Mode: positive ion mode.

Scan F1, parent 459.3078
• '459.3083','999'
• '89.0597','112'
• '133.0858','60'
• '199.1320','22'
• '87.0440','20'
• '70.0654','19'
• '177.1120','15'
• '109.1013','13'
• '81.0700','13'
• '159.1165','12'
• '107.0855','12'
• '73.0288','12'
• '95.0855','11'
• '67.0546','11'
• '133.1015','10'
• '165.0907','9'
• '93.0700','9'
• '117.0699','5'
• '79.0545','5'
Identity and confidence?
Fragments with one fitting formula: 159.1165 C12H15+, 109.1013 C8H13+, 107.0855 C8H11+, 95.0855 C7H11+, 93.0700 C7H9+, 89.0597 C4H9O2+, 87.0440 C4H7O2+, 81.0700 C6H9+, 73.0288 C3H5O2+, 70.0654 C4H8N+, 67.0546 C5H7+. Commonly read as 89.0597 (polyethylene glycol unit), 70.0654 (proline immonium), though other structures fit. RT = 270 s

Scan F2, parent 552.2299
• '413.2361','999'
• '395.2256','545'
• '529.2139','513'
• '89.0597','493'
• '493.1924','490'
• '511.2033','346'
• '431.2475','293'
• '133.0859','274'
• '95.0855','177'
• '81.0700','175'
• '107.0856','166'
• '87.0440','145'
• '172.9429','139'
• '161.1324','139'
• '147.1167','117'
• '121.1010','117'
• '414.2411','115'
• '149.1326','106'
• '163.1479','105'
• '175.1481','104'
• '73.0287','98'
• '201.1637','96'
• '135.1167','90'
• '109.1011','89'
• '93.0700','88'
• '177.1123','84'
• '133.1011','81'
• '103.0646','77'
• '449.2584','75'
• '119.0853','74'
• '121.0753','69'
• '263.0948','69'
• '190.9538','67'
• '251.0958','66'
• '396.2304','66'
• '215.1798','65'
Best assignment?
Fragments with one fitting formula: 163.1479 C12H19+, 161.1324 C12H17+, 149.1326 C11H17+, 147.1167 C11H15+, 135.1167 C10H15+, 121.1010 C9H13+, 119.0853 C9H11+, 109.1011 C8H13+, 107.0856 C8H11+, 95.0855 C7H11+, 93.0700 C7H9+, 89.0597 C4H9O2+, 87.0440 C4H7O2+, 81.0700 C6H9+, 73.0287 C3H5O2+. Commonly read as 89.0597 (polyethylene glycol unit), though other structures fit. RT = 271 s

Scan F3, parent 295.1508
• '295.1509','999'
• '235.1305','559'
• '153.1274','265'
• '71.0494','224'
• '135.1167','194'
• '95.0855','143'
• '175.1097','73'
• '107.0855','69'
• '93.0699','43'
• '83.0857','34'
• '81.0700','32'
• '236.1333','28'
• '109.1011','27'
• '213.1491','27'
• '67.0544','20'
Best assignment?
Ion formula probably C14H24NaO5+. Another ion of the same compound would help confirm this. (p = 0.76). RT = 272 s.
Annotated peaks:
  295.1509 = C14H24NaO5+ precursor
  235.1305 = C12H20NaO3+
  213.1491 = C12H21O3+
  175.1097 = C10H16NaO+
  153.1274 = C10H17O+
  135.1167 = C10H15+
  109.1011 = C8H13+
  107.0855 = C8H11+
  95.0855 = C7H11+
  93.0699 = C7H9+
  83.0857 = C6H11+
  81.0700 = C6H9+
  71.0494 = C4H7O+

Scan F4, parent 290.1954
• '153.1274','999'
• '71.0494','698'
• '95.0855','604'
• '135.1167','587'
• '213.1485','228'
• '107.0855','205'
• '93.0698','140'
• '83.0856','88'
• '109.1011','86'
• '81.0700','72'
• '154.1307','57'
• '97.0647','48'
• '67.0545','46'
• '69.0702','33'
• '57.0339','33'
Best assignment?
C14H28NO5+; most likely C14H24O5 as [M+NH4]+. No structure assigned. (p = 0.83). RT = 272 s.
Annotated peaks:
  213.1485 = C12H21O3+
  153.1274 = C10H17O+
  135.1167 = C10H15+
  109.1011 = C8H13+
  107.0855 = C8H11+
  97.0647 = C6H9O+
  95.0855 = C7H11+
  93.0698 = C7H9+
  83.0856 = C6H11+
  81.0700 = C6H9+
  71.0494 = C4H7O+
  67.0545 = C5H7+

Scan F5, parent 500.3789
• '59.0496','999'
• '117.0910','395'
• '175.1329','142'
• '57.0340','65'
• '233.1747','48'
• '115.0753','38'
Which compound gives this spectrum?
[M+NH4]+ of C24H50O9, probably PPG (8), CC(O)COC(C)COC(C)COC(C)COC(C)COC(C)COC(C)COC(C)CO. Likely class: Organooxygen compounds. (p = 0.72). RT = 272 s.
Ranked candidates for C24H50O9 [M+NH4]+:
  PPG (8), CC(O)COC(C)COC(C)COC(C)COC(C)COC(C)COC(C)COC(C)CO, p=72%
  CC(O)COC(C)COC(C)COC(C)COCC(C)OCC(C)OCC(C)OCC(C)O, p=6%
  something else, p=22%
Annotated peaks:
  233.1747 = C12H25O4+
  175.1329 = C9H19O3+
  117.0910 = C6H13O2+
  59.0496 = C3H7O+
  57.0340 = C3H5O+

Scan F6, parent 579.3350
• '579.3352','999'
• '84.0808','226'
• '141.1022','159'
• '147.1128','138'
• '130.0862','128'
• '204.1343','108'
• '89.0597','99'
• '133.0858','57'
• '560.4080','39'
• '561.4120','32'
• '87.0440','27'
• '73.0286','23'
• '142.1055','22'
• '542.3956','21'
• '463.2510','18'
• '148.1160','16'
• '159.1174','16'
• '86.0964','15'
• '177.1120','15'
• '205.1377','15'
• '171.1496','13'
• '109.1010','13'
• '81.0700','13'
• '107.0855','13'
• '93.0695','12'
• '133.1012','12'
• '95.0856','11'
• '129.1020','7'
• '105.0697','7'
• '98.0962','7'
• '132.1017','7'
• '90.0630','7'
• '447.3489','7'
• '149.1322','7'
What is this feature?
Fragments with one fitting formula: 171.1496 C9H19N2O+, 159.1174 C12H15+, 147.1128 C6H15N2O2+, 141.1022 C7H13N2O+, 130.0862 C6H12NO2+, 109.1010 C8H13+, 107.0855 C8H11+, 95.0856 C7H11+, 93.0695 C7H9+, 89.0597 C4H9O2+, 87.0440 C4H7O2+, 86.0964 C5H12N+, 84.0808 C5H10N+, 81.0700 C6H9+, 73.0286 C3H5O2+. Commonly read as 89.0597 (polyethylene glycol unit), 84.0808 (lysine or pipecolate immonium), though other structures fit. Formula candidates: C24H47N6O10+ (79% of fragment height). RT = 273 s

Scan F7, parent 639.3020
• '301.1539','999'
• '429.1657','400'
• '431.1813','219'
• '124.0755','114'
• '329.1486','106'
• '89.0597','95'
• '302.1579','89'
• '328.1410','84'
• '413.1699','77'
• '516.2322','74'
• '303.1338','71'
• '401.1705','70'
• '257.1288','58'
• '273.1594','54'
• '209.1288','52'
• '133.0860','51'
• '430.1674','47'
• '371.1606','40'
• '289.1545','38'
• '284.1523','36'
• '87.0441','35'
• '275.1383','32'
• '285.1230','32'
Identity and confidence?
Fragments with one fitting formula: 124.0755 C7H10NO+, 89.0597 C4H9O2+. RT = 274 s

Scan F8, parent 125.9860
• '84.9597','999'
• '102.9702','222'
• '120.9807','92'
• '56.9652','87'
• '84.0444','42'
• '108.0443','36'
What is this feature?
Probably not a sample metabolite as such: calcium adduct ion, CaC3H4NO2+. (p = 0.65). RT = 275 s

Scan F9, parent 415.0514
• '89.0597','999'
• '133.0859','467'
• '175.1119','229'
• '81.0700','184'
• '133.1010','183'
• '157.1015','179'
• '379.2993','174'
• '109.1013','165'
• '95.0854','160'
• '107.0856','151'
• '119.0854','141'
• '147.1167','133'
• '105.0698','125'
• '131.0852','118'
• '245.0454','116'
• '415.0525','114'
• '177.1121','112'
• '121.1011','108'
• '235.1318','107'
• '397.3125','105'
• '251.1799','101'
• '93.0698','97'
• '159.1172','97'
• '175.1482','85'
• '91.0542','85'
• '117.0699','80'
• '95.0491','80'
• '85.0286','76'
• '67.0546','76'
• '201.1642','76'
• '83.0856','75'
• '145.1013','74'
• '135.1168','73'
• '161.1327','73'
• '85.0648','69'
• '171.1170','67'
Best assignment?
Formula candidates: C17H19O8S2+ (84% of fragment height); C16H15O13+ (76% of fragment height). Under C17H19O8S2+: peaks explained: 245.0454 C14H13S2+, 175.1119 C12H15O+, 171.1170 C13H15+, 159.1172 C12H15+, 157.1015 C12H13+, 147.1167 C11H15+, 145.1013 C11H13+, 135.1168 C10H15+, 131.0852 C10H11+, 121.1011 C9H13+, 119.0854 C9H11+, 117.0699 C9H9+, 109.1013 C8H13+, 107.0856 C8H11+, 105.0698 C8H9+, 95.0854 C7H11+, 95.0491 C6H7O+, 93.0698 C7H9+, 91.0542 C7H7+, 89.0597 C4H9O2+, 85.0648 C5H9O+, 85.0286 C4H5O2+, 83.0856 C6H11+, 81.0700 C6H9+, 67.0546 C5H7+. RT = 275 s

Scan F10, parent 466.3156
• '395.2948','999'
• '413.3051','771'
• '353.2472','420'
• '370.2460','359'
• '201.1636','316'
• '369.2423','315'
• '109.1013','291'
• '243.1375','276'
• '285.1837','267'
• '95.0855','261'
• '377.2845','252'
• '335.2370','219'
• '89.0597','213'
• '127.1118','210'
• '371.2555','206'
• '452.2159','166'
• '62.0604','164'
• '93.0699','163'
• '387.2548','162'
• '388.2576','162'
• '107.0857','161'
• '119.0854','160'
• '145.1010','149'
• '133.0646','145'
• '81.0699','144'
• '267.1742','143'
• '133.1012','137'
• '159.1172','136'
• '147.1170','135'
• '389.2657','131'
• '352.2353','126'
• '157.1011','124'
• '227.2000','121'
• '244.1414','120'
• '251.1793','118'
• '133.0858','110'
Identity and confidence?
Ion formula probably C26H44NO6+. (p = 0.76). RT = 277 s.
Ranked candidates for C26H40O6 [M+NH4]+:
  CC(=O)OCC=C(COC(C)=O)C(CC1(C)C(C)CCC2(C)C(C)=CCCC21)OC(C)=O, p=10%
  something else, p=90%
Annotated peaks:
  369.2423 = C24H33O3+
  353.2472 = C24H33O2+
  335.2370 = C24H31O+
  251.1793 = C19H23+
  243.1375 = C16H19O2+
  227.2000 = C14H27O2+
  201.1636 = C15H21+
  159.1172 = C12H15+
  157.1011 = C12H13+
  147.1170 = C11H15+
  145.1010 = C11H13+
  133.0646 = C9H9O+
  127.1118 = C8H15O+
  119.0854 = C9H11+
  109.1013 = C8H13+
  107.0857 = C8H11+
  95.0855 = C7H11+
  93.0699 = C7H9+
  81.0699 = C6H9+

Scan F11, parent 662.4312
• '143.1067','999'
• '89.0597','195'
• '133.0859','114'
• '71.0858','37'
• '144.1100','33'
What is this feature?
[M+NH4]+ of C30H60O14, probably CCCCCC(=O)OCCOCCOCCOCCOCCOCCOCCOCCOCCOCCOCCOCCO. (p = 0.74). RT = 277 s.
Ranked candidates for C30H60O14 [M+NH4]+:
  CCCCCC(=O)OCCOCCOCCOCCOCCOCCOCCOCCOCCOCCOCCOCCO, p=74%
  something else, p=26%
Annotated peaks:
  143.1067 = C8H15O2+ from *CCOC(=O)CCCCC
  89.0597 = C4H9O2+ from *CCOCCO

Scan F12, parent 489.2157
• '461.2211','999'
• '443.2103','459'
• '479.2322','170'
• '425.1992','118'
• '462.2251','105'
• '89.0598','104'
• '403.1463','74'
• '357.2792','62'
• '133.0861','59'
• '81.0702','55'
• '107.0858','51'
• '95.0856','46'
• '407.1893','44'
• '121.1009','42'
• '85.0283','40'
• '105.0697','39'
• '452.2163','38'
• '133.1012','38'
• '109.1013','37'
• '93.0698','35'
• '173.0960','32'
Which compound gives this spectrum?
Losses from the precursor: CO to 461.2211, CH2O2 to 443.2103, CH2O2 + H2O to 425.1992. Fragments with one fitting formula: 107.0858 C8H11+, 89.0598 C4H9O2+, 81.0702 C6H9+. Formula candidates: C32H29N2O3+ (76% of fragment height); C23H37O9S+ (76% of fragment height). RT = 277 s

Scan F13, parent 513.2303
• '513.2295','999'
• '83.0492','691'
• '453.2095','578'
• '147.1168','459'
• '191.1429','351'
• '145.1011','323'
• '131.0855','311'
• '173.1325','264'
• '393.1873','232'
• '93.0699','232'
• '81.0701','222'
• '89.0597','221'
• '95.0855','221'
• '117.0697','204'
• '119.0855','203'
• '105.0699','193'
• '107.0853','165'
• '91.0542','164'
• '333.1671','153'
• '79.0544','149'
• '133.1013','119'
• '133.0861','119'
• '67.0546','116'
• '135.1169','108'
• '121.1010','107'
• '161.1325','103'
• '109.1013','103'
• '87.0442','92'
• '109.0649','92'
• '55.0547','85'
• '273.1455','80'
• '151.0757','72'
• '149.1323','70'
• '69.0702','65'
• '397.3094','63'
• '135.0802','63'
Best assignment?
C23H38NaO11+; most likely C23H38O11 as [M+Na]+. No structure assigned. Another ion of the same compound would help confirm this. (p = 0.82). RT = 278 s.
Annotated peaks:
  513.2295 = C23H38NaO11+ precursor
  453.2095 = C21H34NaO9+
  393.1873 = C19H30NaO7+
  333.1671 = C17H26NaO5+
  273.1455 = C15H22NaO3+
  191.1429 = C13H19O+
  173.1325 = C13H17+
  161.1325 = C12H17+
  151.0757 = C9H11O2+
  149.1323 = C11H17+
  147.1168 = C11H15+
  145.1011 = C11H13+
  135.1169 = C10H15+
  135.0802 = C9H11O+
  131.0855 = C10H11+
  121.1010 = C9H13+
  119.0855 = C9H11+
  117.0697 = C9H9+
  109.1013 = C8H13+
  109.0649 = C7H9O+
  107.0853 = C8H11+
  105.0699 = C8H9+
  95.0855 = C7H11+
  93.0699 = C7H9+
  91.0542 = C7H7+
  89.0597 = C4H9O2+
  87.0442 = C4H7O2+
  83.0492 = C5H7O+
  81.0701 = C6H9+
  79.0544 = C6H7+
  69.0702 = C5H9+
  67.0546 = C5H7+
  55.0547 = C4H7+

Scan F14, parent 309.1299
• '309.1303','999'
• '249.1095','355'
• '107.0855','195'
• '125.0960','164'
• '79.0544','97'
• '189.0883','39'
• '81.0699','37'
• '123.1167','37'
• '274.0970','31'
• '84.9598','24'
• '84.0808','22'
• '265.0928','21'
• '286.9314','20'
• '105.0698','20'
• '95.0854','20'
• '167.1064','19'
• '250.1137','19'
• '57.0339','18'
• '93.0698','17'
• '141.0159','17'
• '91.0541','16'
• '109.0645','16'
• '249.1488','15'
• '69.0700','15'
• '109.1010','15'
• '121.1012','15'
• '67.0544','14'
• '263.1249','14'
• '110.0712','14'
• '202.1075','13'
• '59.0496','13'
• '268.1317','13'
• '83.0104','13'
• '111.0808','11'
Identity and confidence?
Ion formula probably C14H22NaO6+. (p = 0.56). RT = 278 s.
Annotated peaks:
  309.1303 = C14H22NaO6+ precursor
  249.1095 = C12H18NaO4+
  189.0883 = C10H14NaO2+
  167.1064 = C10H15O2+
  141.0159 = C4H6NaO4+
  125.0960 = C8H13O+
  123.1167 = C9H15+
  121.1012 = C9H13+
  109.1010 = C8H13+
  109.0645 = C7H9O+
  107.0855 = C8H11+
  105.0698 = C8H9+
  95.0854 = C7H11+
  93.0698 = C7H9+
  91.0541 = C7H7+
  81.0699 = C6H9+
  79.0544 = C6H7+
  69.0700 = C5H9+
  67.0544 = C5H7+
  57.0339 = C3H5O+

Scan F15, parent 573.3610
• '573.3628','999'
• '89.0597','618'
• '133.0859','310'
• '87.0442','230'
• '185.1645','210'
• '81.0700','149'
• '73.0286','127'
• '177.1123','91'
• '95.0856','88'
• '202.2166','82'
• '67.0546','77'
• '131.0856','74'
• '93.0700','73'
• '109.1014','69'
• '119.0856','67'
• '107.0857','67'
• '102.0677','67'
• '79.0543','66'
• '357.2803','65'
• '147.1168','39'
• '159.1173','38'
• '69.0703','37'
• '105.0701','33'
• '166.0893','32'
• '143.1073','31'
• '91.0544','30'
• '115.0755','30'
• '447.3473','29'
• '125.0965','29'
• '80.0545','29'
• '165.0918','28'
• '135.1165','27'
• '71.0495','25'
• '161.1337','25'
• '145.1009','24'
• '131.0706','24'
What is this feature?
Ion formula probably C30H53O10+. The call may need more than this one scan. (p = 0.57). RT = 279 s.
Annotated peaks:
  573.3628 = C30H53O10+ precursor
  447.3473 = C28H47O4+
  177.1123 = C8H17O4+
  165.0918 = C10H13O2+
  159.1173 = C12H15+
  147.1168 = C11H15+
  143.1073 = C8H15O2+
  135.1165 = C10H15+
  131.0856 = C10H11+
  125.0965 = C8H13O+
  119.0856 = C9H11+
  115.0755 = C6H11O2+
  109.1014 = C8H13+
  107.0857 = C8H11+
  105.0701 = C8H9+
  95.0856 = C7H11+
  93.0700 = C7H9+
  91.0544 = C7H7+
  89.0597 = C4H9O2+
  87.0442 = C4H7O2+
  81.0700 = C6H9+
  79.0543 = C6H7+
  73.0286 = C3H5O2+
  71.0495 = C4H7O+
  69.0703 = C5H9+
  67.0546 = C5H7+

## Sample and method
Source: Homo sapiens
Mass spectrometer: Q Exactive
Study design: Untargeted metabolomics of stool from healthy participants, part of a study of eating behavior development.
Method: C18 RP-UHPLC, Q Exactive, positive mode
Material: stool
Extract: ethanol-water (9:1)
Clinical group: healthy
Study: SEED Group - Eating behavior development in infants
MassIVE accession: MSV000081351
